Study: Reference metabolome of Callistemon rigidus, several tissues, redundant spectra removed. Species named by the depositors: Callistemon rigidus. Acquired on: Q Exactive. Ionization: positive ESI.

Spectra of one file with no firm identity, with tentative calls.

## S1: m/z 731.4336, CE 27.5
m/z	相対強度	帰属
61.0293	8	C2H5O2+
67.0551	7	C5H7+
73.0292	5	C3H5O2+
81.0705	8	C6H9+
85.0290	8	C4H5O2+
93.0705	6	C7H9+
97.0289	7	C5H5O2+
453.2090	6	C21H34NaO9+
519.2924	9	C27H44NaO8+
731.4335	100	C39H64NaO11+ (precursor)
What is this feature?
Ion C39H64NaO11+, likely [M+Na]+ of C39H64O11; structure open.

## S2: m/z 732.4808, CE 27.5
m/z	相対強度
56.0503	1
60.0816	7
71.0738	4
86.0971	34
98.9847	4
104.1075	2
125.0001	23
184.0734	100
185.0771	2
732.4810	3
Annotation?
Formula candidates: C38H71NO10P+, score 0.81. If right, neutral C38H70NO10P, [M+H]+. If C38H71NO10P+: fragments: 184.0734 C5H15NO4P+, 125.0001 C2H6O4P+, 98.9847 H4O4P+, 86.0971 C5H12N+, 60.0816 C3H10N+.

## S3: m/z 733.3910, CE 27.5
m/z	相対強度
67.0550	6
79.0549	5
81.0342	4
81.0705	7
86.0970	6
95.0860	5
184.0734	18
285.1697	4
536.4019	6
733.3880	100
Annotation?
By mass alone: 95.0860 C7H11+, 86.0970 C5H12N+, 81.0705 C6H9+.

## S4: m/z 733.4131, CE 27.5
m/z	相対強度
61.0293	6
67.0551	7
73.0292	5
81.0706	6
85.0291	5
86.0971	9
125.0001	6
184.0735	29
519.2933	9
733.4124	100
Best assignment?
By mass alone: 86.0971 C5H12N+, 85.0291 C4H5O2+, 81.0706 C6H9+.

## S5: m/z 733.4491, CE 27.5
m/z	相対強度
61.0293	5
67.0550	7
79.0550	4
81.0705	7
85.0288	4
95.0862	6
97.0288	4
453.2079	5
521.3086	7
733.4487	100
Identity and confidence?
By mass alone: 97.0288 C5H5O2+, 95.0862 C7H11+, 85.0288 C4H5O2+, 81.0705 C6H9+.

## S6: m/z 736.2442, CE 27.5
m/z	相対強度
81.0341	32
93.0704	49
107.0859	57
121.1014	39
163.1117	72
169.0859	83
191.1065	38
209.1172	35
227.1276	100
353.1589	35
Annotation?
Formula candidates: C34H42NO17+, score 0.82. If right, neutral C34H38O17, [M+NH4]+. If C34H42NO17+: peaks explained: 353.1589 C18H25O7+, 227.1276 C12H19O4+, 209.1172 C12H17O3+, 191.1065 C12H15O2+, 169.0859 C9H13O3+, 163.1117 C11H15O+, 121.1014 C9H13+, 107.0859 C8H11+, 93.0704 C7H9+, 81.0341 C5H5O+.

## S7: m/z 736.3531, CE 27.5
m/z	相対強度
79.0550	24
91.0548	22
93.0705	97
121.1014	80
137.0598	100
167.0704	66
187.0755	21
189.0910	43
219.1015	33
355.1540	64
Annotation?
By mass alone: 121.1014 C9H13+, 93.0705 C7H9+, 91.0548 C7H7+. Commonly read as 91.0548 (benzyl or tropylium), though other structures fit. Formula candidates: C37H54NO14+, score 0.47.

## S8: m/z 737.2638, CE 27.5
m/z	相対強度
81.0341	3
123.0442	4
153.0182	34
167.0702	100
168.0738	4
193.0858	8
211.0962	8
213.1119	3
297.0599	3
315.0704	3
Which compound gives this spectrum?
Formula candidates: C35H45O17+, score 0.68. If right, neutral C35H44O17, [M+H]+. If C35H45O17+: fragment formulas: 211.0962 C11H15O4+, 193.0858 C11H13O3+, 167.0702 C9H11O3+, 153.0182 C7H5O4+, 123.0442 C7H7O2+.

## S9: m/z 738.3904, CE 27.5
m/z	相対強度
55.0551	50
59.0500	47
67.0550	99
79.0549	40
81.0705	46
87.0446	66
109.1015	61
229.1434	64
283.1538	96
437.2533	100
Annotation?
By mass alone: 109.1015 C8H13+, 87.0446 C4H7O2+, 81.0705 C6H9+, 79.0549 C6H7+.

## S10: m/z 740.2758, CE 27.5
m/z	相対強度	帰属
61.0293	7	C2H5O2+
123.0443	6	C7H7O2+
137.0597	2
153.0183	18	C7H5O4+
167.0704	100	C9H11O3+
168.0739	3
171.0289	2
209.0807	4	C11H13O4+
227.0914	20	C11H15O5+
315.0695	2
Annotation?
Ion C34H46NO17+, likely [M+NH4]+ of C34H42O17; structure open.

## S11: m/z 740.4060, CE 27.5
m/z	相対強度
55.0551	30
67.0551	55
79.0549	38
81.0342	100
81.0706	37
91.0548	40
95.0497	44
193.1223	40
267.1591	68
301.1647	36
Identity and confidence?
By mass alone: 95.0497 C6H7O+, 91.0548 C7H7+, 81.0706 C6H9+, 81.0342 C5H5O+. Commonly read as 91.0548 (benzyl or tropylium), though other structures fit.

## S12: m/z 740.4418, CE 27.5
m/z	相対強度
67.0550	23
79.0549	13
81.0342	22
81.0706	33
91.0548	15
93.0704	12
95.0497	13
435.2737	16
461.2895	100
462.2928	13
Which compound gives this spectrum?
By mass alone: 95.0497 C6H7O+, 93.0704 C7H9+, 91.0548 C7H7+, 81.0706 C6H9+, 81.0342 C5H5O+.

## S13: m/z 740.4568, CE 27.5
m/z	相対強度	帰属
67.0550	54	C5H7+
79.0549	43	C6H7+
81.0705	48	C6H9+
93.0704	52	C7H9+
95.0860	57	C7H11+
163.1117	50	C11H15O+
227.1278	57	C12H19O4+
283.1537	47	C15H23O5+
335.2579	100	C21H35O3+
543.3676	72	C33H51O6+
What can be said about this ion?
Best ion formula, uncertain: C39H66NO12+.

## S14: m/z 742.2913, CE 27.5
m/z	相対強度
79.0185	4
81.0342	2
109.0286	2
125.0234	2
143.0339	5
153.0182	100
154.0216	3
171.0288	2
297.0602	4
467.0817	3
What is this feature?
Formula candidates: C34H48NO17+, score 0.80. If right, neutral C34H44O17, [M+NH4]+. If C34H48NO17+: assigned ions: 297.0602 C13H13O8+, 153.0182 C7H5O4+, 143.0339 C6H7O4+.

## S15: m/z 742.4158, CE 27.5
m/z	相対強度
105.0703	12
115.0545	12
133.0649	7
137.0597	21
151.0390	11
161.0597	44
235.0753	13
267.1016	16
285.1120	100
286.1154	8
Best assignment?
Formula candidates: C41H60NO11+, score 0.56. If right, neutral C41H59NO11, [M+H]+. If C41H60NO11+: assigned ions: 285.1120 C17H17O4+, 267.1016 C17H15O3+, 235.0753 C16H11O2+, 161.0597 C10H9O2+, 151.0390 C8H7O3+, 137.0597 C8H9O2+, 133.0649 C9H9O+, 115.0545 C9H7+, 105.0703 C8H9+.

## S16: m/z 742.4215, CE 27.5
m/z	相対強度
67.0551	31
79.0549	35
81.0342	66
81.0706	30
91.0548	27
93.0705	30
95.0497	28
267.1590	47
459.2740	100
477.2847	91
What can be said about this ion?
By mass alone: 95.0497 C6H7O+, 93.0705 C7H9+, 91.0548 C7H7+, 81.0706 C6H9+, 81.0342 C5H5O+, 79.0549 C6H7+. Commonly read as 91.0548 (benzyl or tropylium), though other structures fit.

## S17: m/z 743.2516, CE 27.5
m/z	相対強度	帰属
189.0523	12	C9H10NaO3+
217.0835	15	C11H14NaO3+
218.0909	4	C11H15NaO3+•
233.0785	4	C11H14NaO4+
234.0862	9	C11H15NaO4+•
247.0939	3	C12H16NaO4+
429.1887	3	C22H30NaO7+
517.1315	4	C23H26NaO12+
531.1463	4	C24H28NaO12+
743.2503	100	C35H44NaO16+ (precursor)
What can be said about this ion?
Best ion formula, uncertain: C35H44NaO16+.

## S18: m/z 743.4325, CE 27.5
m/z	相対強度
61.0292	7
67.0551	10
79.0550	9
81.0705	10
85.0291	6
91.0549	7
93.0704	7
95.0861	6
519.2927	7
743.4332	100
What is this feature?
By mass alone: 95.0861 C7H11+, 93.0704 C7H9+, 91.0549 C7H7+, 81.0705 C6H9+. Commonly read as 91.0549 (benzyl or tropylium), though other structures fit.

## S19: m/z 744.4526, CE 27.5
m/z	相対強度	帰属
67.0550	100	C5H7+
79.0549	79	C6H7+
81.0705	74	C6H9+
91.0547	56	C7H7+
93.0704	98	C7H9+
107.0859	64	C8H11+
135.1169	68	C10H15+
255.1591	98	C14H23O4+
449.2896	80	C26H41O6+
529.3520	49
Which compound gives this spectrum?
Best ion formula, uncertain: C38H66NO13+.

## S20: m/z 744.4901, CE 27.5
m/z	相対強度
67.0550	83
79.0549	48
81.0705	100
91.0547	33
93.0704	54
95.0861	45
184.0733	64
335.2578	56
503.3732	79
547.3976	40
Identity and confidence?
By mass alone: 95.0861 C7H11+, 93.0704 C7H9+, 91.0547 C7H7+, 81.0705 C6H9+, 79.0549 C6H7+. Commonly read as 91.0547 (benzyl or tropylium), though other structures fit.

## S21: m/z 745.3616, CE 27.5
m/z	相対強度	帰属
283.1520	12	C13H24NaO5+
301.0893	18	C11H18NaO8+
381.1887	8	C18H30NaO7+
385.1835	11	C17H30NaO8+
427.1946	10	C19H32NaO9+
501.2329	23
529.2258	18	C23H38NaO12+
573.2512	13	C25H42NaO13+
643.3295	8	C30H52NaO13+
745.3607	100	C34H58NaO16+ (precursor)
What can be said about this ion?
Best ion formula, uncertain: C34H58NaO16+.

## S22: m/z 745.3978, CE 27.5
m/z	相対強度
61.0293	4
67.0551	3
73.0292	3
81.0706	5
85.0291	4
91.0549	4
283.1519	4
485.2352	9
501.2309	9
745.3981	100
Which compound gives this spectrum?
By mass alone: 91.0549 C7H7+, 85.0291 C4H5O2+, 81.0706 C6H9+. Commonly read as 91.0549 (benzyl or tropylium), though other structures fit.

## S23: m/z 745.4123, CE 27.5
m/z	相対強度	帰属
61.0293	6	C2H5O2+
67.0550	6	C5H7+
73.0292	5	C3H5O2+
81.0705	5	C6H9+
85.0290	6	C4H5O2+
93.0704	5	C7H9+
97.0288	5	C5H5O2+
467.1892	4	C21H32NaO10+
519.2927	10	C27H44NaO8+
745.4122	100	C39H62NaO12+ (precursor)
Best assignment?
Ion C39H62NaO12+, likely [M+Na]+ of C39H62O12; structure open.

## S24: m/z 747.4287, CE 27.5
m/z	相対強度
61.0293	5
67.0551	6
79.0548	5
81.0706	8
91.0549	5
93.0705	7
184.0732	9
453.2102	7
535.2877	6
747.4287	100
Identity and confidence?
By mass alone: 93.0705 C7H9+, 91.0549 C7H7+, 81.0706 C6H9+, 79.0548 C6H7+. Commonly read as 91.0549 (benzyl or tropylium), though other structures fit.

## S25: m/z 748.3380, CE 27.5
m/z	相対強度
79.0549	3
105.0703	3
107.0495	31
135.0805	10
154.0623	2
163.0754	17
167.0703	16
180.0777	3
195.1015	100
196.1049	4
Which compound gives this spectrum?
Formula candidates: C34H54NO17+, score 0.76. If right, neutral C34H50O17, [M+NH4]+. If C34H54NO17+: main product ions: 195.1015 C11H15O3+, 167.0703 C9H11O3+, 163.0754 C10H11O2+, 135.0805 C9H11O+, 107.0495 C7H7O+.

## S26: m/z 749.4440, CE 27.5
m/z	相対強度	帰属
61.0293	6	C2H5O2+
67.0550	7	C5H7+
69.0343	5	C4H5O+
73.0292	4	C3H5O2+
81.0705	8	C6H9+
85.0291	7	C4H5O2+
95.0861	5	C7H11+
97.0289	5	C5H5O2+
521.3087	8	C27H46NaO8+
749.4437	100	C39H66NaO12+ (precursor)
Best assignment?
Ion C39H66NaO12+, likely [M+Na]+ of C39H66O12; structure open.

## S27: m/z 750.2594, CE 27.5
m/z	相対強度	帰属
81.0342	12	C5H5O+
127.0387	9	C6H7O3+
153.0182	100	C7H5O4+
167.0702	23	C9H11O3+
171.0291	17	C7H7O5+
173.0601	11	C11H9O2+
205.0859	19	C12H13O3+
217.0854	9	C13H13O3+
297.0610	10	C13H13O8+
315.0676	10
What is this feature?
Best ion formula, uncertain: C35H44NO17+.

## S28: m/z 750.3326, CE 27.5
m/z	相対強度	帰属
131.0856	39	C10H11+
137.0597	31	C8H9O2+
159.0804	32	C11H11O+
167.0705	16	C9H11O3+
235.0960	24	C13H15O4+
307.0960	17	C19H15O4+
329.1383	36	C19H21O5+
339.1223	26	C20H19O5+
357.1330	100	C20H21O6+
371.1485	24	C21H23O6+
Best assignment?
Best ion formula, uncertain: C37H52NO15+.

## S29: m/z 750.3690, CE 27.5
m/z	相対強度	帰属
105.0702	23	C8H9+
137.0597	100	C8H9O2+
151.0753	70	C9H11O2+
163.1116	33	C11H15O+
165.0909	23	C10H13O2+
169.0860	32	C9H13O3+
203.1067	69	C13H15O2+
221.1172	28	C13H17O3+
227.1276	47	C12H19O4+
327.1588	55	C20H23O4+
What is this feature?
Best ion formula, uncertain: C38H56NO14+.

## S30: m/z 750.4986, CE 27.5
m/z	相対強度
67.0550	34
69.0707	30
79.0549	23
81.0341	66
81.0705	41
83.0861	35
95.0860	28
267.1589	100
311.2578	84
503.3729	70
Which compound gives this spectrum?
By mass alone: 95.0860 C7H11+, 83.0861 C6H11+, 81.0705 C6H9+, 81.0341 C5H5O+, 79.0549 C6H7+.

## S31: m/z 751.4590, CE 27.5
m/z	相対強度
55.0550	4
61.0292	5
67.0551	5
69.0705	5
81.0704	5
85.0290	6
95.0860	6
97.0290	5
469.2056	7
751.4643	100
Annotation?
By mass alone: 97.0290 C5H5O2+, 95.0860 C7H11+, 85.0290 C4H5O2+, 81.0704 C6H9+, 69.0705 C5H9+.

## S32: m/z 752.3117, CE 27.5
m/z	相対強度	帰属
81.0342	6	C5H5O+
111.0444	4	C6H7O2+
151.0390	97	C8H7O3+
167.0703	100	C9H11O3+
168.0736	4
169.0495	8	C8H9O4+
193.0861	9	C11H13O3+
211.0963	13	C11H15O4+
295.0812	9	C14H15O7+
313.0916	5	C14H17O8+
Annotation?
Best ion formula, uncertain: C36H50NO16+.
Possible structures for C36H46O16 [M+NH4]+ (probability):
3-acetyl-11-methoxy-1-tigloylazadirachtinin, CC=C(C)C(=O)OC1CC(OC(C)=O)C2(C(=O)OC)COC3C2C12COC(OC)(C(=O)OC)C2C1(C)C3OC2(C)C3CC(OC4OC=CC43O)C21O (0.14)
CC=C(C)C(=O)OC1CC(OC(=O)CC)C2(C(=O)OC)COC3C2C12COC(O)(C(=O)OC)C2C1(C)C3OC2(C)C3CC(OC4OC=CC43O)C21O (0.08)
CC=C(C)C(=O)OC1CC(OC(C)=O)C2(C(=O)OC)COC3C2C12COC(OC)(C(=O)OC)C2C(C)(C12OC1(C)C1CC2OC2OC=CC21O)C3O (0.08)
CC=C(C)C(=O)OC1CC(OC(=O)CC)C2(C(=O)OC)COC3C2C12COC(O)(C(=O)OC)C2C(C)(C12OC1(C)C1CC2OC2OC=CC21O)C3O (0.03)
none of these (0.67)

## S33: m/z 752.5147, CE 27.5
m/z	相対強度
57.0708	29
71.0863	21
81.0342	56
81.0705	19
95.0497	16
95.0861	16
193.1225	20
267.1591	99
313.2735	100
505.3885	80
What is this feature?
By mass alone: 95.0861 C7H11+, 95.0497 C6H7O+, 81.0705 C6H9+, 81.0342 C5H5O+.

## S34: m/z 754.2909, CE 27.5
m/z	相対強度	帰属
107.0496	2
123.0443	4	C7H7O2+
153.0182	25	C7H5O4+
167.0703	100	C9H11O3+
168.0738	4
171.0286	2
193.0861	11	C11H13O3+
211.0965	10	C11H15O4+
213.1120	3
315.0712	4
Best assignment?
Best ion formula, uncertain: C35H48NO17+.
